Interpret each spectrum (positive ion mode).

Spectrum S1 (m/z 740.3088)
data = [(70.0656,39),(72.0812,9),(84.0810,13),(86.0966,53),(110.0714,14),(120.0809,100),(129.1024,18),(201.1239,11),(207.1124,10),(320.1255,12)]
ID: Main product ions: 120.0809 C8H10N+, 110.0714 C5H8N3+, 86.0966 C5H12N+, 70.0656 C4H8N+. Best ion formula, uncertain: C31H46N7O14+. Retention 2.8 min.

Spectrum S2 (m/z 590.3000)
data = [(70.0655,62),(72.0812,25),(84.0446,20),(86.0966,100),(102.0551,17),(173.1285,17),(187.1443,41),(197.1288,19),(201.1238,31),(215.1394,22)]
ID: Best ion formula, uncertain: C29H44N5O6S+. This spectrum alone may not be enough to confirm it. Retention 2.7 min.

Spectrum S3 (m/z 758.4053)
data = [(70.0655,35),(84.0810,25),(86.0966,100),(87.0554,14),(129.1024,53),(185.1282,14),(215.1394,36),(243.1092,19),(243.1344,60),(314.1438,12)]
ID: Assigned ions: 243.1344 C11H19N2O4+, 215.1394 C10H19N2O3+, 86.0966 C5H12N+. Best ion formula, uncertain: C32H56N9O12+. Retention 2.6 min.

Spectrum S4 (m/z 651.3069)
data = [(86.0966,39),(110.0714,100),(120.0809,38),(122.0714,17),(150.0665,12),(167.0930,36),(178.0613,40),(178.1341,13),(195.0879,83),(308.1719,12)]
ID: Low-mass fragments fit 120.0809 C8H10N+, 110.0714 C5H8N3+, 86.0966 C5H12N+. Tentative formulas, best first: C31H47N4O9S+ (100% of fragment height). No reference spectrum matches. Retention 2.6 min.

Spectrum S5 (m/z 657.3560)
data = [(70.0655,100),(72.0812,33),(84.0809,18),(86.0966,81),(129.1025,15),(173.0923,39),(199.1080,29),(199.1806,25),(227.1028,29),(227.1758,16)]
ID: Ion C28H49N8O10+, likely [M+H]+ of C28H48N8O10; structure open. This scan alone may not settle the call. Retention 2.6 min.

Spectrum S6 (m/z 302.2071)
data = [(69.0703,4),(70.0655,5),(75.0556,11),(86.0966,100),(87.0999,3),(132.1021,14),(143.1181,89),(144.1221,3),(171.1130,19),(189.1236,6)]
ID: Assigned ions: 143.1181 C7H15N2O+, 86.0966 C5H12N+. [M+H]+ of C14H27N3O4; a weak lead is Gly-Leu-Ile, CCC(C)C(NC(=O)C(CC(C)C)NC(=O)CN)C(=O)O or something close to it. Retention 2.6 min.
Candidates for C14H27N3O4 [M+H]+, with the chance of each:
Gly-Ile-Ile, CCC(C)C(NC(=O)C(NC(=O)CN)C(C)CC)C(=O)O 0.17
Gly-Leu-Ile, CCC(C)C(NC(=O)C(CC(C)C)NC(=O)CN)C(=O)O 0.05
Gly-Ile-Leu, CCC(C)C(NC(=O)CN)C(=O)NC(CC(C)C)C(=O)O 0.04
not listed 0.74

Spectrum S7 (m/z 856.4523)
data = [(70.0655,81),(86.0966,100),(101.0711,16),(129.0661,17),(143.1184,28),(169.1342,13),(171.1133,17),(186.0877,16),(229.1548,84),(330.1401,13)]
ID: Assigned ions: 229.1548 C11H21N2O3+, 86.0966 C5H12N+, 70.0655 C4H8N+. Ion C36H62N11O13+, likely [M+H]+ of C36H61N11O13; structure open. Retention 2.7 min.

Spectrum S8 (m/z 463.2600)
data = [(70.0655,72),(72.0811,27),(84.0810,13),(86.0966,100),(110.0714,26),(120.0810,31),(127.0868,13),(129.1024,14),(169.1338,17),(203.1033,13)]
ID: Ion C20H39N4O6S+, likely [M+H]+ of C20H38N4O6S; structure open. Retention 2.6 min.
Candidates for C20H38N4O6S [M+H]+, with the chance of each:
CCC(C)C(N)C(=O)NC(CCSC)C(=O)NC(C(=O)NC(C(=O)O)C(C)C)C(C)O (in silico) 0.09
CSCCC(NC(=O)C(N)CC(C)C)C(=O)NC(C(=O)NC(C(=O)O)C(C)C)C(C)O (in silico) 0.03
not listed 0.88

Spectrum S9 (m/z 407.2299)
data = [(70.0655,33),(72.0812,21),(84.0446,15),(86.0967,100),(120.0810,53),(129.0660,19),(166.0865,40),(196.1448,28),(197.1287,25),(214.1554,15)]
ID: Assigned ions: 197.1287 C10H17N2O2+, 196.1448 C10H18N3O+, 166.0865 C9H12NO2+, 120.0810 C8H10N+, 86.0967 C5H12N+, 70.0655 C4H8N+. [M+H]+ of C20H30N4O5; a weak lead is Gln-Ile-Phe, CCC(C)C(NC(=O)C(N)CCC(N)=O)C(=O)NC(Cc1ccccc1)C(=O)O or something close to it. Retention 2.8 min.
Candidates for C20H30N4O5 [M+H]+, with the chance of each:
Gln-Ile-Phe, CCC(C)C(NC(=O)C(N)CCC(N)=O)C(=O)NC(Cc1ccccc1)C(=O)O 0.26
Gln-Leu-Phe, CC(C)CC(NC(=O)C(N)CCC(N)=O)C(=O)NC(Cc1ccccc1)C(=O)O 0.08
not listed 0.66

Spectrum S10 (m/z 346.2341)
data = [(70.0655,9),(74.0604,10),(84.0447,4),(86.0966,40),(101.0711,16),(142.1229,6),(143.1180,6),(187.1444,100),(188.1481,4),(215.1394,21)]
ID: Peaks explained: 215.1394 C10H19N2O3+, 187.1444 C9H19N2O2+, 86.0966 C5H12N+. [M+H]+ of C16H31N3O5; a weak lead is Thr-Leu-Ile, CCC(C)C(NC(=O)C(CC(C)C)NC(=O)C(N)C(C)O)C(=O)O or something close to it. Retention 2.7 min.
Candidates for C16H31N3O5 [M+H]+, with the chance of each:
Thr-Ile-Ile, CCC(C)C(NC(=O)C(NC(=O)C(N)C(C)O)C(C)CC)C(=O)O 0.13
Thr-Ile-Leu, CCC(C)C(NC(=O)C(N)C(C)O)C(=O)NC(CC(C)C)C(=O)O 0.07
Thr-Leu-Ile, CCC(C)C(NC(=O)C(CC(C)C)NC(=O)C(N)C(C)O)C(=O)O 0.05
not listed 0.75

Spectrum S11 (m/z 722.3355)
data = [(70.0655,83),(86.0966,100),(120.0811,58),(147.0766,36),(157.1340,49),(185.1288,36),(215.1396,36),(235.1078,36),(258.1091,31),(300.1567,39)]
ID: Fragments: 157.1340 C8H17N2O+, 120.0811 C8H10N+, 86.0966 C5H12N+, 70.0655 C4H8N+. Ion C32H48N7O12+, likely [M+H]+ of C32H47N7O12; structure open. Retention 2.8 min.

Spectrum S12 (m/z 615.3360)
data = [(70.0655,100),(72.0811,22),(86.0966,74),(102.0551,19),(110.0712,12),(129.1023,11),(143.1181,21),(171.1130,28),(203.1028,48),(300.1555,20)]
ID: Fragment formulas: 203.1028 C8H15N2O4+, 171.1130 C8H15N2O2+, 143.1181 C7H15N2O+, 86.0966 C5H12N+, 72.0811 C4H10N+, 70.0655 C4H8N+. Best ion formula, uncertain: C27H47N6O10+. Retention 2.6 min.

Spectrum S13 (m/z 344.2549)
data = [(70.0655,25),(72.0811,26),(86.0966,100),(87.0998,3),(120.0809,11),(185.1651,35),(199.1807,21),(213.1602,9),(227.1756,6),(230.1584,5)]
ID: Assigned ions: 185.1651 C10H21N2O+, 86.0966 C5H12N+. [M+H]+ of C17H33N3O4; a weak lead is Val-Leu-Ile, CCC(C)C(NC(=O)C(CC(C)C)NC(=O)C(N)C(C)C)C(=O)O or something close to it. Retention 2.8 min.
Candidates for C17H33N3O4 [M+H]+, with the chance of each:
Val-Ile-Ile, CCC(C)C(NC(=O)C(NC(=O)C(N)C(C)C)C(C)CC)C(=O)O 0.06
Val-Ile-Leu, CCC(C)C(NC(=O)C(N)C(C)C)C(=O)NC(CC(C)C)C(=O)O 0.04
Val-Leu-Ile, CCC(C)C(NC(=O)C(CC(C)C)NC(=O)C(N)C(C)C)C(=O)O 0.03
not listed 0.87

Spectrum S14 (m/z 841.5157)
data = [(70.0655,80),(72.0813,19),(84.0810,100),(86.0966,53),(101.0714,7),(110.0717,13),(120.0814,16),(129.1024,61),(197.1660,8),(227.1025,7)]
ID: Assigned ions: 86.0966 C5H12N+, 84.0810 C5H10N+, 72.0813 C4H10N+, 70.0655 C4H8N+. Best ion formula, uncertain: C38H69N10O11+. Retention 2.8 min.

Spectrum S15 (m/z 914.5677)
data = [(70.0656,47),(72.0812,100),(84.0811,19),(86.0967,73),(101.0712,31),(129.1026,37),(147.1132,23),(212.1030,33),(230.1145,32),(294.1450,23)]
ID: Peaks explained: 294.1450 C14H20N3O4+, 212.1030 C9H14N3O3+, 101.0712 C4H9N2O+, 86.0967 C5H12N+, 72.0812 C4H10N+, 70.0656 C4H8N+. Best ion formula, uncertain: C41H76N11O12+. Retention 2.6 min.

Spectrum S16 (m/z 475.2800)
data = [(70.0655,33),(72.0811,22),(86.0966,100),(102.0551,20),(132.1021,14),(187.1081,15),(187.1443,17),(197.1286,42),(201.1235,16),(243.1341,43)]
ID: Tentative formulas, best first: C26H39N2O6+ (97% of fragment height). Assuming C26H39N2O6+: fragment formulas: 243.1341 C11H19N2O4+, 197.1286 C10H17N2O2+, 86.0966 C5H12N+, 70.0655 C4H8N+. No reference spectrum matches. Retention 2.6 min.

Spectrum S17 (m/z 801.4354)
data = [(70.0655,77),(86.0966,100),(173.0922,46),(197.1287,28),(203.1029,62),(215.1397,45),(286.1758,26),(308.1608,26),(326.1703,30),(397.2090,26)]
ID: Low-mass fragments fit 173.0922 C7H13N2O3+, 86.0966 C5H12N+, 70.0655 C4H8N+. Formula: undetermined. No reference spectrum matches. Retention 2.7 min.

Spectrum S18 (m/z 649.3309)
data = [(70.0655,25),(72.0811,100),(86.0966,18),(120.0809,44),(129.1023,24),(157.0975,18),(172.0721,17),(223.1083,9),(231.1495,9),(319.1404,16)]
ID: Peaks explained: 120.0809 C8H10N+, 72.0811 C4H10N+, 70.0655 C4H8N+. Ion C29H45N8O9+, likely [M+H]+ of C29H44N8O9; structure open. Retention 2.7 min.

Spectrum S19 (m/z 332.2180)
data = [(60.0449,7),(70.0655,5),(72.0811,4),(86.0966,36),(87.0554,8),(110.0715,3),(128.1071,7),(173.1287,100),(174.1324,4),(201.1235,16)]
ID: Assigned ions: 173.1287 C8H17N2O2+, 86.0966 C5H12N+. [M+H]+ of C15H29N3O5; a weak lead is Ser-Ile-Leu, CCC(C)C(NC(=O)C(N)CO)C(=O)NC(CC(C)C)C(=O)O or something close to it. Retention 2.6 min.
Candidates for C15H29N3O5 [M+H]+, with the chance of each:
Ser-Ile-Ile, CCC(C)C(NC(=O)C(NC(=O)C(N)CO)C(C)CC)C(=O)O 0.16
Ser-Ile-Leu, CCC(C)C(NC(=O)C(N)CO)C(=O)NC(CC(C)C)C(=O)O 0.10
Ser-Leu-Leu, CC(C)CC(NC(=O)C(CC(C)C)NC(=O)C(N)CO)C(=O)O 0.04
Ser-Leu-Ile, CCC(C)C(NC(=O)C(CC(C)C)NC(=O)C(N)CO)C(=O)O 0.04
not listed 0.66

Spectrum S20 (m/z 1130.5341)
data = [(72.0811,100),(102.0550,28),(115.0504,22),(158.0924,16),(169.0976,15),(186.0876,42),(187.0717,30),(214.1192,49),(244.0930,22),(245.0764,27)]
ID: Low-mass fragments fit 115.0504 C4H7N2O2+, 102.0550 C4H8NO2+, 72.0811 C4H10N+. Formula: undetermined. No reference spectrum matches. Retention 2.7 min.

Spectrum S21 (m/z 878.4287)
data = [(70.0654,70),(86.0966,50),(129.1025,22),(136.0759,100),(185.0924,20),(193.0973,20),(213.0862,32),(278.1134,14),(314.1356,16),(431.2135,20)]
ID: Ion C39H60N9O14+, likely [M+H]+ of C39H59N9O14; structure open. Retention 2.7 min.

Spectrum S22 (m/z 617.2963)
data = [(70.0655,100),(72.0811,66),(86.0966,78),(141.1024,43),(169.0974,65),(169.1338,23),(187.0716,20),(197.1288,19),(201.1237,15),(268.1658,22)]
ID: Best ion formula, uncertain: C29H41N6O9+. This spectrum alone may not be enough to confirm it. Retention 2.7 min.

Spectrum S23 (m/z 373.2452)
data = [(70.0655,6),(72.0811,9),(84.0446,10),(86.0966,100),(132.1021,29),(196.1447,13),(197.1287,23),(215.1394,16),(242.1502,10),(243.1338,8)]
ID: Main product ions: 215.1394 C10H19N2O3+, 197.1287 C10H17N2O2+, 132.1021 C6H14NO2+, 86.0966 C5H12N+. [M+H]+ of C17H32N4O5; a weak lead is Gln-Leu-Ile, CCC(C)C(NC(=O)C(CC(C)C)NC(=O)C(N)CCC(N)=O)C(=O)O or something close to it. Likely class: Carboxylic acids and derivatives. Retention 2.7 min.

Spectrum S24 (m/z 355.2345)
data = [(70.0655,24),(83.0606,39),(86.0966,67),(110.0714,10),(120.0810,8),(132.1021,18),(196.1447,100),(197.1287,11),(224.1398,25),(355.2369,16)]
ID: Best ion formula, uncertain: C17H31N4O4+. This ion alone may not settle the call. Retention 2.6 min.

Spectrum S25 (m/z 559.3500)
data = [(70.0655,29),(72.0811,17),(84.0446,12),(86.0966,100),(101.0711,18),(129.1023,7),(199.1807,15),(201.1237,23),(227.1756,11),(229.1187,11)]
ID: Best ion formula, uncertain: C30H47N4O6+. This ion alone may not settle the call. Retention 2.6 min.

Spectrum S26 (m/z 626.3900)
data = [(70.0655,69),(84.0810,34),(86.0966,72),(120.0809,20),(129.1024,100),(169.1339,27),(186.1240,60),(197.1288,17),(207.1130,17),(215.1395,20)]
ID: Fragments: 186.1240 C8H16N3O2+, 86.0966 C5H12N+, 84.0810 C5H10N+, 70.0655 C4H8N+. Best ion formula, uncertain: C29H52N7O8+. Retention 2.7 min.

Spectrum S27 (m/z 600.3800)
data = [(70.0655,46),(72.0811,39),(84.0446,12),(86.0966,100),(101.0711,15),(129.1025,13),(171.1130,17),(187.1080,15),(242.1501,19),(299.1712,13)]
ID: Low-mass fragments fit 86.0966 C5H12N+, 72.0811 C4H10N+, 70.0655 C4H8N+. Tentative formulas, best first: C37H50N3O4+ (95% of fragment height). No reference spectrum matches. Retention 2.7 min.

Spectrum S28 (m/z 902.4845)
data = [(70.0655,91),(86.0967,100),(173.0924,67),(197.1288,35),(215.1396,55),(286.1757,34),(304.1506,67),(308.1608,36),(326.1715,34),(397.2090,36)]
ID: Assigned ions: 86.0967 C5H12N+, 70.0655 C4H8N+. Best ion formula, uncertain: C39H68N9O15+. Retention 2.8 min.

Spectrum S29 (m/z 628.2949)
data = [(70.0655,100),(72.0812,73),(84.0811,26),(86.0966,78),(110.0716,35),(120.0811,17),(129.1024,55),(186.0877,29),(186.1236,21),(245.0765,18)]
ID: Fragment formulas: 186.0877 C7H12N3O3+, 110.0716 C5H8N3+, 86.0966 C5H12N+, 84.0811 C5H10N+, 72.0812 C4H10N+, 70.0655 C4H8N+. Best ion formula, uncertain: C26H42N7O11+. Retention 2.7 min.

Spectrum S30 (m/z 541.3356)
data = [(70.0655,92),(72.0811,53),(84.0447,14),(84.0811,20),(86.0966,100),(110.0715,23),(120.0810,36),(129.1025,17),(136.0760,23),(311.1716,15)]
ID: Peaks explained: 120.0810 C8H10N+, 86.0966 C5H12N+, 72.0811 C4H10N+, 70.0655 C4H8N+. Ion C25H45N6O7+, likely [M+H]+ of C25H44N6O7; structure open. Likely class: Polypeptides. Retention 2.8 min.

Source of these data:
Organism or sample type: Mus musculus
Instrument: Q Exactive
Extract: methanol-water (1:1)
Method: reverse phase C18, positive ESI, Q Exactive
Project: ABX 3D Mouse Plates 1-16
Accession: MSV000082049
